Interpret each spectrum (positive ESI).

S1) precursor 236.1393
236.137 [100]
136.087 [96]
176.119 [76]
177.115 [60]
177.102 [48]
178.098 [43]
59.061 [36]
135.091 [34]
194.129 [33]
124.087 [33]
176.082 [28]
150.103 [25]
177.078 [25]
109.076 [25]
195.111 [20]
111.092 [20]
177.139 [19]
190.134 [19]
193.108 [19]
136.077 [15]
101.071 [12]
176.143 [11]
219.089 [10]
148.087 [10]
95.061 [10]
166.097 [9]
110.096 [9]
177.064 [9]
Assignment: Precursor loses C2H2O to 194.129, CH2O2 to 190.134, C2H4O2 to 176.119. Tentative formulas, best first: C12H18N3O2+ (89% of fragment height). Top candidate: [M+H]+ of C12H17N3O2. If C12H18N3O2+: peaks explained: 194.129 C10H16N3O+, 190.134 C11H16N3+, 178.098 C9H12N3O+, 177.139 C11H17N2+, 177.102 C10H13N2O+, 176.119 C10H14N3+, 176.082 C9H10N3O+, 166.097 C8H12N3O+, 150.103 C8H12N3+, 148.087 C8H10N3+, 136.087 C7H10N3+, 136.077 C8H10NO+, 135.091 C8H11N2+, 124.087 C6H10N3+, 111.092 C6H11N2+, 110.096 C7H12N+, 109.076 C6H9N2+, 101.071 C4H9N2O+, 95.061 C5H7N2+, 59.061 C2H7N2+. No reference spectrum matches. RT = 347 s

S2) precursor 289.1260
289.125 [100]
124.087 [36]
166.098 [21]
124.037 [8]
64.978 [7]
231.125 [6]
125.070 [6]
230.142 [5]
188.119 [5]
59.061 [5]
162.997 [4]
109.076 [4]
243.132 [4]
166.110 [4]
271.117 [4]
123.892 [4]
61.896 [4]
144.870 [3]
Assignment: Precursor loses H2O to 271.117. By mass alone: 124.087 C6H10N3+, 109.076 C6H9N2+, 59.061 C2H7N2+. No formula scored well. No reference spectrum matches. RT = 348 s

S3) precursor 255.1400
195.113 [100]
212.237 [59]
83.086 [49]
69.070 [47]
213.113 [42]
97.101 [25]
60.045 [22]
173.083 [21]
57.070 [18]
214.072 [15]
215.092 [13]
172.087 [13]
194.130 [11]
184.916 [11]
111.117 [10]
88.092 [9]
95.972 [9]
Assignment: By mass alone: 111.117 C8H15+, 97.101 C7H13+, 83.086 C6H11+, 69.070 C5H9+, 57.070 C4H9+. No formula scored well. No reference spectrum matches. RT = 354 s

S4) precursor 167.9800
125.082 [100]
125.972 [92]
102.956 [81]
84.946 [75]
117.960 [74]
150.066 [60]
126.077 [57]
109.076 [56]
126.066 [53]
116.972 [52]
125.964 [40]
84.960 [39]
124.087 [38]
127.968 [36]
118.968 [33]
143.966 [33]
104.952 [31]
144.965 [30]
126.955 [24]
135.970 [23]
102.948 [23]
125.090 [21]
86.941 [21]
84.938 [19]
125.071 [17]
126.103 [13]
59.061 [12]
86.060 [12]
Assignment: No formula scored well. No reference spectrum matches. RT = 359 s

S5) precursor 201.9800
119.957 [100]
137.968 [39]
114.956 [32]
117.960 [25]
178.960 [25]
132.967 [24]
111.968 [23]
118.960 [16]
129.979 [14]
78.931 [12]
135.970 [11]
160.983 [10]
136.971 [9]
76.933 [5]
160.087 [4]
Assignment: Reads as inorganic or metal-containing ion. Estimated probability 0.80. RT = 360 s

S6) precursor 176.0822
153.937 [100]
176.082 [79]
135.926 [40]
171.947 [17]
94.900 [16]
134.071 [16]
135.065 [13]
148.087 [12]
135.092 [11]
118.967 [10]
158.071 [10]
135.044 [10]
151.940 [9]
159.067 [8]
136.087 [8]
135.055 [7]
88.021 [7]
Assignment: Best ion formula, uncertain: C9H10N3O+. RT = 360 s

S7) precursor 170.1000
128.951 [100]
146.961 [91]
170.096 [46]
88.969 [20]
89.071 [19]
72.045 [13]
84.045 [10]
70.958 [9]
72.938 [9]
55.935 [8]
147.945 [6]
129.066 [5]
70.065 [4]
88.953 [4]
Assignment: By mass alone: 89.071 C3H9N2O+. No formula scored well. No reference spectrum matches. RT = 363 s

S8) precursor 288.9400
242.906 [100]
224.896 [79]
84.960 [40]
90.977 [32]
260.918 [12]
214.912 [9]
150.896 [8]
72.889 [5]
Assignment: Reads as inorganic or metal-containing ion. Estimated probability 0.80. RT = 368 s

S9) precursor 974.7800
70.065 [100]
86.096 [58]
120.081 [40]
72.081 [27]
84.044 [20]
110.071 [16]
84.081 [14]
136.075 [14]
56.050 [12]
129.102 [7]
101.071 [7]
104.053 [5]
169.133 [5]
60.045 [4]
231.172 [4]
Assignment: By mass alone: 120.081 C8H10N+, 110.071 C5H8N3+, 101.071 C4H9N2O+, 86.096 C5H12N+, 84.081 C5H10N+, 84.044 C4H6NO+, 72.081 C4H10N+, 70.065 C4H8N+, 56.050 C3H6N+. Often a marker: 120.081 (phenylalanine immonium), 110.071 (histidine immonium), 86.096 (leucine or isoleucine immonium); isomers are possible. No formula scored well. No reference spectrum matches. RT = 375 s

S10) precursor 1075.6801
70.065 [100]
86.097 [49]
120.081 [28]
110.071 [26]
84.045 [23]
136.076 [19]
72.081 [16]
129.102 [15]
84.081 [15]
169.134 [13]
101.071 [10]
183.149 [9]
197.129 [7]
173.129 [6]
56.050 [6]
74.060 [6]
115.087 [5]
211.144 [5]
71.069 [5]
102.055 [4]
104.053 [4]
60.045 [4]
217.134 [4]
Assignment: By mass alone: 169.134 C9H17N2O+, 136.076 C8H10NO+, 129.102 C6H13N2O+, 120.081 C8H10N+, 115.087 C5H11N2O+, 110.071 C5H8N3+, 101.071 C4H9N2O+, 86.097 C5H12N+, 84.081 C5H10N+, 84.045 C4H6NO+, 74.060 C3H8NO+, 72.081 C4H10N+, 70.065 C4H8N+, 56.050 C3H6N+. Often a marker: 136.076 (tyrosine immonium), 120.081 (phenylalanine immonium), 110.071 (histidine immonium); isomers are possible. No formula scored well. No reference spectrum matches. RT = 379 s

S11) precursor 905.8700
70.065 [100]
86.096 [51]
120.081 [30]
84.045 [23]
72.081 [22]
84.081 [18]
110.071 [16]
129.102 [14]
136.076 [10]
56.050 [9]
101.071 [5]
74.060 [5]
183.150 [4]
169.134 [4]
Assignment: By mass alone: 136.076 C8H10NO+, 120.081 C8H10N+, 110.071 C5H8N3+, 101.071 C4H9N2O+, 86.096 C5H12N+, 84.081 C5H10N+, 84.045 C4H6NO+, 72.081 C4H10N+, 70.065 C4H8N+, 56.050 C3H6N+. Often a marker: 120.081 (phenylalanine immonium), 110.071 (histidine immonium), 86.096 (leucine or isoleucine immonium); isomers are possible. No formula scored well. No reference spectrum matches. RT = 379 s

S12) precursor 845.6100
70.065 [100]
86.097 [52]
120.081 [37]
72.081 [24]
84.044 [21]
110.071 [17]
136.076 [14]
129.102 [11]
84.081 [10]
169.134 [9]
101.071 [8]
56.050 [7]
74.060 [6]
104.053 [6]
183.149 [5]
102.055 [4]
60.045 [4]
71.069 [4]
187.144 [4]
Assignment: By mass alone: 169.134 C9H17N2O+, 136.076 C8H10NO+, 129.102 C6H13N2O+, 120.081 C8H10N+, 110.071 C5H8N3+, 101.071 C4H9N2O+, 86.097 C5H12N+, 84.081 C5H10N+, 84.044 C4H6NO+, 74.060 C3H8NO+, 72.081 C4H10N+, 70.065 C4H8N+, 56.050 C3H6N+. Often a marker: 120.081 (phenylalanine immonium), 110.071 (histidine immonium), 86.097 (leucine or isoleucine immonium); isomers are possible. No formula scored well. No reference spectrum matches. RT = 381 s

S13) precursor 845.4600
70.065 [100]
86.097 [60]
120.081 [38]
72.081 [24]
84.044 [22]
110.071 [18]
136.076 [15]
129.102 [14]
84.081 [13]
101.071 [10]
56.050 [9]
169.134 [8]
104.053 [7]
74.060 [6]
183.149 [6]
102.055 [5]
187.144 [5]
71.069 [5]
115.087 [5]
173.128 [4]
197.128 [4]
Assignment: By mass alone: 169.134 C9H17N2O+, 136.076 C8H10NO+, 129.102 C6H13N2O+, 120.081 C8H10N+, 110.071 C5H8N3+, 102.055 C4H8NO2+, 101.071 C4H9N2O+, 86.097 C5H12N+, 84.081 C5H10N+, 84.044 C4H6NO+, 74.060 C3H8NO+, 72.081 C4H10N+, 70.065 C4H8N+, 56.050 C3H6N+. Often a marker: 120.081 (phenylalanine immonium), 110.071 (histidine immonium), 86.097 (leucine or isoleucine immonium); isomers are possible. No formula scored well. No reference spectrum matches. RT = 382 s

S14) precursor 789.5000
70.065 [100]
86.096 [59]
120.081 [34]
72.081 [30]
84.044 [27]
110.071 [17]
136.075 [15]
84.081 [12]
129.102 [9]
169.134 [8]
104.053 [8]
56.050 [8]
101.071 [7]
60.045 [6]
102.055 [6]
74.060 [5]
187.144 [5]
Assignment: By mass alone: 169.134 C9H17N2O+, 129.102 C6H13N2O+, 120.081 C8H10N+, 110.071 C5H8N3+, 102.055 C4H8NO2+, 101.071 C4H9N2O+, 86.096 C5H12N+, 84.081 C5H10N+, 84.044 C4H6NO+, 74.060 C3H8NO+, 72.081 C4H10N+, 70.065 C4H8N+, 60.045 C2H6NO+, 56.050 C3H6N+. Often a marker: 120.081 (phenylalanine immonium), 110.071 (histidine immonium), 86.096 (leucine or isoleucine immonium); isomers are possible. No formula scored well. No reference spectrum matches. RT = 384 s

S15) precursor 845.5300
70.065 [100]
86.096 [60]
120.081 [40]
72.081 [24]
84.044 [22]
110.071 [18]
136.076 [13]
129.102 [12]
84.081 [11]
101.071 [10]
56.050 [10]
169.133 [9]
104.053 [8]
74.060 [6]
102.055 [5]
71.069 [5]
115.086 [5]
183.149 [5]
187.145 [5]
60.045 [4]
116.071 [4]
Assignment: By mass alone: 136.076 C8H10NO+, 129.102 C6H13N2O+, 120.081 C8H10N+, 110.071 C5H8N3+, 102.055 C4H8NO2+, 101.071 C4H9N2O+, 86.096 C5H12N+, 84.081 C5H10N+, 84.044 C4H6NO+, 74.060 C3H8NO+, 72.081 C4H10N+, 70.065 C4H8N+, 56.050 C3H6N+. Often a marker: 120.081 (phenylalanine immonium), 110.071 (histidine immonium), 86.096 (leucine or isoleucine immonium); isomers are possible. No formula scored well. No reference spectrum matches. RT = 384 s

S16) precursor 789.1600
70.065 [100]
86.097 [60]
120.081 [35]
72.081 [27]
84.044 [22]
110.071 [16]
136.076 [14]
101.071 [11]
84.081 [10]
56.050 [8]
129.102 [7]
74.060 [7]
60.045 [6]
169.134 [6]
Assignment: By mass alone: 169.134 C9H17N2O+, 136.076 C8H10NO+, 129.102 C6H13N2O+, 120.081 C8H10N+, 110.071 C5H8N3+, 101.071 C4H9N2O+, 86.097 C5H12N+, 84.081 C5H10N+, 84.044 C4H6NO+, 74.060 C3H8NO+, 72.081 C4H10N+, 70.065 C4H8N+, 60.045 C2H6NO+, 56.050 C3H6N+. Often a marker: 120.081 (phenylalanine immonium), 110.071 (histidine immonium), 86.097 (leucine or isoleucine immonium); isomers are possible. No formula scored well. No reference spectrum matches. RT = 385 s

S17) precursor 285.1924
70.065 [100] "C4H8N+"
183.149 [78] "C10H19N2O+"
211.144 [30] "C11H19N2O2+"
86.097 [21] "C5H12N+"
245.129 [7]
285.191 [5] "precursor"
120.081 [4] "C8H10N+"
107.102 [4]
71.085 [4] "C5H11+"
242.096 [4]
Assignment: [M+H]+ of C13H24N4O3; a weak lead is Melanocyte-inhibiting factor, CC(C)CC(NC(=O)C1CCCN1)C(=O)NCC(N)=O or something close to it. Class: Carboxylic acids and derivatives. Estimated probability 0.69. RT = 392 s

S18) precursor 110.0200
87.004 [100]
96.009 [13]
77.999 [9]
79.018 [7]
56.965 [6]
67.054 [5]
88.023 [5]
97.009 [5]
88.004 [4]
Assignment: No formula scored well. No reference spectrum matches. RT = 458 s

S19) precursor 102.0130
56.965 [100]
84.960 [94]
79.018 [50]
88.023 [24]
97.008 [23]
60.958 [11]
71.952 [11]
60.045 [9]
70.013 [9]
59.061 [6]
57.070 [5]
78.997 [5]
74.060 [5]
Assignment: No formula scored well. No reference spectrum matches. RT = 546 s

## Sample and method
Instrument: Q Exactive
Run type: blank
Method: C18 RP-UHPLC positive, Q Exactive
Title: cheese cultures - Jan 2018
